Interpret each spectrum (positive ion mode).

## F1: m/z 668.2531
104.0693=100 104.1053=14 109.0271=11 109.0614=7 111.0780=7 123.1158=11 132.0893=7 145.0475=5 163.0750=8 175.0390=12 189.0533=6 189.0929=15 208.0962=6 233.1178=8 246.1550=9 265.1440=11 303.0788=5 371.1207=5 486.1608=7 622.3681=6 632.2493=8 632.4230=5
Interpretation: Fragments with one fitting formula: 104.1053 C5H14NO+, 104.0693 C4H10NO2+. RT = 390 s

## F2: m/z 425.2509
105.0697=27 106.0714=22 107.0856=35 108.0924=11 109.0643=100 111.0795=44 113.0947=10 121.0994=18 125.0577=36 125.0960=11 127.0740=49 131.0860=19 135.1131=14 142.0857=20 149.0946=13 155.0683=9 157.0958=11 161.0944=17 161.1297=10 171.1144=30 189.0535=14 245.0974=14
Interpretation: Fragments with one fitting formula: 131.0860 C10H11+, 107.0856 C8H11+, 105.0697 C8H9+. RT = 392 s

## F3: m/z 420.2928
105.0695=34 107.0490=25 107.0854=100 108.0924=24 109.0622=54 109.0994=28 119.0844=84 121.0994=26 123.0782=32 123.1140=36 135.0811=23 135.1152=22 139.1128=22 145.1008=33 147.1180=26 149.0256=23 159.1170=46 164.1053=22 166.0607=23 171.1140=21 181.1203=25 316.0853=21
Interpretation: Fragments with one fitting formula: 159.1170 C12H15+, 145.1008 C11H13+, 135.0811 C9H11O+, 107.0854 C8H11+, 105.0695 C8H9+. RT = 393 s

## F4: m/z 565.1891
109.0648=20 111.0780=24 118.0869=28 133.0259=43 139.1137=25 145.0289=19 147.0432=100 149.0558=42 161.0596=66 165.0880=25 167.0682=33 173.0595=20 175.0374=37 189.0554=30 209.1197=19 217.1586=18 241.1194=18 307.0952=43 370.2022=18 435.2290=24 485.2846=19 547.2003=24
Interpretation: Tentative composition C27H33O13+. This ion alone may not settle the call. RT = 398 s.
Assigned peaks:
  109.0648 C7H9O+
  145.0289 C9H5O2+
  147.0432 C9H7O2+
  161.0596 C10H9O2+
  167.0682 C9H11O3+
  173.0595 C11H9O2+
  175.0374 C10H7O3+
  189.0554 C11H9O3+
  217.1586 C15H21O+
  241.1194 C16H17O2+
  307.0952 C19H15O4+

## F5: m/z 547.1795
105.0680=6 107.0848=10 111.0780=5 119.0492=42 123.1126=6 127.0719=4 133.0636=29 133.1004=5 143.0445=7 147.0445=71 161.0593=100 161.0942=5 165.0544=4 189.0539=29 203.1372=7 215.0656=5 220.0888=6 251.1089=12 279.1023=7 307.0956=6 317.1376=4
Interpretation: Likely formula C27H30O12 ([M+H]+, ion C27H31O12+). RT = 398 s.
Assigned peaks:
  107.0848 C8H11+
  119.0492 C8H7O+
  133.0636 C9H9O+
  147.0445 C9H7O2+
  161.0593 C10H9O2+
  161.0942 C11H13O+
  165.0544 C9H9O3+
  189.0539 C11H9O3+
  279.1023 C18H15O3+
  307.0956 C19H15O4+
  317.1376 C18H21O5+

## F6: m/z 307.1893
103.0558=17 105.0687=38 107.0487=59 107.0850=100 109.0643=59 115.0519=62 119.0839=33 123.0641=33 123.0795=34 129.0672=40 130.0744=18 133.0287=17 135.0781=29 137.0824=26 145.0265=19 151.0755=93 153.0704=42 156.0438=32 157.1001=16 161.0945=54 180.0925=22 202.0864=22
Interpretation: Tentative composition C18H27O4+. RT = 399 s.
Assigned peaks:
  105.0687 C8H9+
  107.0487 C7H7O+
  107.0850 C8H11+
  109.0643 C7H9O+
  119.0839 C9H11+
  123.0641 C4H11O4+
  123.0795 C8H11O+
  133.0287 C8H5O2+
  145.0265 C9H5O2+
  151.0755 C9H11O2+
  153.0704 C12H9+
  157.1001 C12H13+
  161.0945 C11H13O+

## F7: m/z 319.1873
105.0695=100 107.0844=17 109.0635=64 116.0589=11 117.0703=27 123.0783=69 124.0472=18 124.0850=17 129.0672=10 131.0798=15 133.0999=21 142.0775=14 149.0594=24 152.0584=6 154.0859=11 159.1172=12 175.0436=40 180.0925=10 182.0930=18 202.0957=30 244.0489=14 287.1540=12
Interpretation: Fragments with one fitting formula: 131.0798 C5H11N2O2+, 117.0703 C9H9+, 105.0695 C8H9+. RT = 399 s

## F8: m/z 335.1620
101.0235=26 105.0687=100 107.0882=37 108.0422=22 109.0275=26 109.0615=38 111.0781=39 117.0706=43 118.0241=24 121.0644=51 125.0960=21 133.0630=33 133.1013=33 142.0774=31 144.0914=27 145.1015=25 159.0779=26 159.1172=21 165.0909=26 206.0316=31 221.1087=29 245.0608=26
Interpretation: Tentatively trenbolone acetate, CC(=O)OC1CCC2C3CCC4=CC(=O)CCC4=C3C=CC12C (C20H24O3, [M+Na]+). RT = 400 s.
Candidates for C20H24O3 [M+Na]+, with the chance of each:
  trenbolone acetate, CC(=O)OC1CCC2C3CCC4=CC(=O)CCC4=C3C=CC12C (0.61)
  none of these (0.39)
Assigned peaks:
  101.0235 C4H5O3+
  105.0687 C8H9+
  109.0275 C6H5O2+
  109.0615 C5H10NaO+
  111.0781 C5H12NaO+
  117.0706 C9H9+
  121.0644 C8H9O+
  125.0960 C8H13O+
  145.1015 C11H13+
  159.0779 C9H12NaO+
  159.1172 C12H15+
  165.0909 C10H13O2+

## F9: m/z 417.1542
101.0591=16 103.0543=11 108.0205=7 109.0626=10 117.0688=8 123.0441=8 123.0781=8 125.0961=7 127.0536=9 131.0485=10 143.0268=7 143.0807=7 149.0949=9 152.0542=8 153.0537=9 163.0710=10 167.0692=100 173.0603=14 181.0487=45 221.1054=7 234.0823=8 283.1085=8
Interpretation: Tentative composition C22H25O8+. RT = 401 s.
Assigned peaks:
  101.0591 C5H9O2+
  103.0543 C8H7+
  117.0688 C9H9+
  123.0441 C7H7O2+
  125.0961 C8H13O+
  127.0536 C10H7+
  131.0485 C9H7O+
  149.0949 C10H13O+
  153.0537 C8H9O3+
  167.0692 C9H11O3+
  173.0603 C11H9O2+
  181.0487 C9H9O4+
  283.1085 C21H15O+

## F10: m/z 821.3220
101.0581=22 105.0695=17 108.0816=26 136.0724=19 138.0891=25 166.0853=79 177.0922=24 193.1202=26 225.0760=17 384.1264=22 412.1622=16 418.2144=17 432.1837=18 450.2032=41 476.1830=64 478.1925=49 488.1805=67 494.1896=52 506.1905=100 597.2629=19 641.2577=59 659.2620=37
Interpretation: Precursor loses C6H12O6 to 641.2577. Fragments with one fitting formula: 108.0816 C7H10N+, 105.0695 C8H9+. RT = 404 s

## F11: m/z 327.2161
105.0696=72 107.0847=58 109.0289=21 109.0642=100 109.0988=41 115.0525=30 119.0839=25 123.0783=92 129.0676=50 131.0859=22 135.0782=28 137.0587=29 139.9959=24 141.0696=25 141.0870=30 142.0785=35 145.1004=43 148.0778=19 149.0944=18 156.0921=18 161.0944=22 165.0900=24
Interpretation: Tentative composition C18H31O5+. RT = 405 s.
Assigned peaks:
  105.0696 C8H9+
  107.0847 C8H11+
  109.0289 C6H5O2+
  109.0642 C7H9O+
  115.0525 C9H7+
  119.0839 C9H11+
  131.0859 C10H11+
  137.0587 C8H9O2+
  141.0696 C11H9+
  145.1004 C11H13+
  149.0944 C10H13O+
  161.0944 C11H13O+
  165.0900 C10H13O2+

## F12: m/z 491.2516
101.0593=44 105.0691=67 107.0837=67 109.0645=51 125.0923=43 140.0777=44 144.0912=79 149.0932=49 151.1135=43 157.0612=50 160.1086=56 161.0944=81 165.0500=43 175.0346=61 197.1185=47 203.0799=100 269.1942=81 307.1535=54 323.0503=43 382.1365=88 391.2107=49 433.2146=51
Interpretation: No confident match or formula. RT = 406 s

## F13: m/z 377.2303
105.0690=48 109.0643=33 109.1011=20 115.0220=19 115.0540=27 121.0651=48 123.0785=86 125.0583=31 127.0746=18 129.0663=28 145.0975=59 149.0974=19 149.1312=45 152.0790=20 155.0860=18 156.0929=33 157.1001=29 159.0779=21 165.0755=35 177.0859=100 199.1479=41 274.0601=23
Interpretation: Likely formula C22H32O5 ([M+H]+, ion C22H33O5+). Some main peaks are unassigned, so the spectrum may be mixed. RT = 406 s

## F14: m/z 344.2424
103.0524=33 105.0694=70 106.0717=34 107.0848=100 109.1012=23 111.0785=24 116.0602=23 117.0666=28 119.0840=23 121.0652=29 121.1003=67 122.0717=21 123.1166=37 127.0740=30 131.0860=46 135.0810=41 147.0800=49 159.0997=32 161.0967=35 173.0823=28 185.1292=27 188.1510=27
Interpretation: Fragments with one fitting formula: 135.0810 C9H11O+, 131.0860 C10H11+, 123.1166 C9H15+, 121.0652 C8H9O+, 109.1012 C8H13+, 105.0694 C8H9+. RT = 409 s

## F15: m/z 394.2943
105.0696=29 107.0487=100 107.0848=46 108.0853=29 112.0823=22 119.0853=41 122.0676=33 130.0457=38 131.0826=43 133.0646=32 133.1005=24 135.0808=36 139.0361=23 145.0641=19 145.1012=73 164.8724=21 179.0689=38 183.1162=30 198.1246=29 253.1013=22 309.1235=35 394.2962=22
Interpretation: Tentative composition C23H40NO4+. RT = 410 s.
Assigned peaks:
  105.0696 C8H9+
  107.0487 C7H7O+
  107.0848 C8H11+
  119.0853 C9H11+
  133.0646 C9H9O+
  135.0808 C9H11O+
  145.0641 C10H9O+
  145.1012 C11H13+
  179.0689 C10H11O3+
  183.1162 C14H15+
  394.2962 precursor

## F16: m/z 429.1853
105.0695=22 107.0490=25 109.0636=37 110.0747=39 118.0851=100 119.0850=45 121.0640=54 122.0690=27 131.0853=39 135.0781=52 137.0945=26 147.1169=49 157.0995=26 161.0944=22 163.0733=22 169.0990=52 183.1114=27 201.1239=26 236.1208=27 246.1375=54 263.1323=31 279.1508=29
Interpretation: Fragments with one fitting formula: 147.1169 C11H15+, 131.0853 C10H11+, 119.0850 C9H11+, 118.0851 C5H12NO2+, 105.0695 C8H9+. RT = 416 s

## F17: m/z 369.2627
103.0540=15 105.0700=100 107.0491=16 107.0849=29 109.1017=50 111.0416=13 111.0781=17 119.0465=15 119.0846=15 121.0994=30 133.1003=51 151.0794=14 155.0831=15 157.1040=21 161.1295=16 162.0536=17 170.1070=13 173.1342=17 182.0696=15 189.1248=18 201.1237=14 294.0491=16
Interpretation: Tentative composition C21H37O5+. RT = 416 s.
Assigned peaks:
  103.0540 C8H7+
  105.0700 C8H9+
  107.0491 C7H7O+
  107.0849 C8H11+
  109.1017 C8H13+
  119.0846 C9H11+

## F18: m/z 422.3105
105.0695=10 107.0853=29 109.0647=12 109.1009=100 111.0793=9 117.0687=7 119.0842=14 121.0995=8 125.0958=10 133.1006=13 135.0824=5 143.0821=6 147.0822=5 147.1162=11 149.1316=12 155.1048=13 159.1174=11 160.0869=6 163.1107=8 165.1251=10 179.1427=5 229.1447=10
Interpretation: Formula candidates: C21H44NO7+ (92% of fragment height). The first would be C21H40O7 as [M+NH4]+. Assuming C21H44NO7+: fragments: 179.1427 C12H19O+, 163.1107 C11H15O+, 159.1174 C12H15+, 155.1048 C9H15O2+, 149.1316 C11H17+, 147.1162 C11H15+, 125.0958 C8H13O+, 119.0842 C9H11+, 117.0687 C9H9+, 111.0793 C7H11O+, 109.1009 C8H13+, 109.0647 C7H9O+, 107.0853 C8H11+, 105.0695 C8H9+. RT = 417 s

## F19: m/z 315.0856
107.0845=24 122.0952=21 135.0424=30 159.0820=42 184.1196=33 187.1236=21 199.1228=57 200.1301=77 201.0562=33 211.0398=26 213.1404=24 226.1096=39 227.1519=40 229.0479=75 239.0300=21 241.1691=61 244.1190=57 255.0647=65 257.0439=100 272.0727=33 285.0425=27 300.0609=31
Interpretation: Likely formula C17H14O6 ([M+H]+, ion C17H15O6+). Some main peaks are unassigned, so the spectrum may be mixed. RT = 420 s

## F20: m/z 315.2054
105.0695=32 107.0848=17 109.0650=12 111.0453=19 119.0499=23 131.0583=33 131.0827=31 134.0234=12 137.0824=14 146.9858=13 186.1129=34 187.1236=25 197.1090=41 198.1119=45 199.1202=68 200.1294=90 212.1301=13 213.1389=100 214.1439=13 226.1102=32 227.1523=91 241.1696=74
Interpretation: Likely formula C19H26N2O2 ([M+H]+, ion C19H27N2O2+). RT = 423 s.
Assigned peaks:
  105.0695 C8H9+
  107.0848 C8H11+
  109.0650 C7H9O+
  119.0499 C8H7O+
  134.0234 C7H4NO2+
  187.1236 C12H15N2+
  213.1389 C14H17N2+
  227.1523 C15H19N2+ (loss of C4H8O2)
  241.1696 C16H21N2+ (loss of C3H6O2)

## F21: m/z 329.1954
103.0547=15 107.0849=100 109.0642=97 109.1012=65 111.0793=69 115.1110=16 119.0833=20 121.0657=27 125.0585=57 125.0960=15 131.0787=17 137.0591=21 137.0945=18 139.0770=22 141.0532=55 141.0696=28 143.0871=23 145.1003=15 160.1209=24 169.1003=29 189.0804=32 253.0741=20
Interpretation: Tentative composition C17H29O6+. The call may need more than this one scan. RT = 425 s.
Candidates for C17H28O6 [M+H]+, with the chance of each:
  2,3-bis(butoxycarbonyl)cyclohexane-1-carboxylic acid, CCCCOC(=O)C1CCCC(C(=O)O)C1C(=O)OCCCC (0.09)
  3,5-bis(butoxycarbonyl)cyclohexane-1-carboxylic acid, CCCCOC(=O)C1CC(C(=O)O)CC(C(=O)OCCCC)C1 (0.05)
  3,4-bis(butoxycarbonyl)cyclohexane-1-carboxylic acid, CCCCOC(=O)C1CCC(C(=O)O)CC1C(=O)OCCCC (0.04)
  CC(C)COC(=O)C1CCCC(C(=O)O)C1C(=O)OCC(C)C (0.04)
  2,6-bis(butoxycarbonyl)cyclohexane-1-carboxylic acid, CCCCOC(=O)C1CCCC(C(=O)OCCCC)C1C(=O)O (0.03)
  none of these (0.75)
Assigned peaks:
  103.0547 C8H7+
  107.0849 C8H11+
  109.0642 C7H9O+
  109.1012 C8H13+
  111.0793 C7H11O+
  115.1110 C7H15O+
  121.0657 C8H9O+
  125.0585 C7H9O2+
  125.0960 C8H13O+
  137.0591 C8H9O2+
  137.0945 C9H13O+
  141.0532 C7H9O3+
  141.0696 C11H9+
  145.1003 C11H13+
  169.1003 C13H13+

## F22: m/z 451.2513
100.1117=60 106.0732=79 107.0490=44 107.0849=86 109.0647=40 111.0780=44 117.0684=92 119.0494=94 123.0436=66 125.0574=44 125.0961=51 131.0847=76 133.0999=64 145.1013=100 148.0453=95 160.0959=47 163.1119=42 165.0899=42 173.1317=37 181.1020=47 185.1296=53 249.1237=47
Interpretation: Fragments with one fitting formula: 145.1013 C11H13+, 100.1117 C6H14N+. RT = 428 s

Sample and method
Sample origin: Oldenlandia diffusa
Mass spectrometer: 6545 Q-TOF LC/MS
Preparation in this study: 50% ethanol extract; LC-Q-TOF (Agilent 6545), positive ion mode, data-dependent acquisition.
Run details: material: herbal medicine (traditional Chinese medicine) extract; extract: 50% ethanol
Study: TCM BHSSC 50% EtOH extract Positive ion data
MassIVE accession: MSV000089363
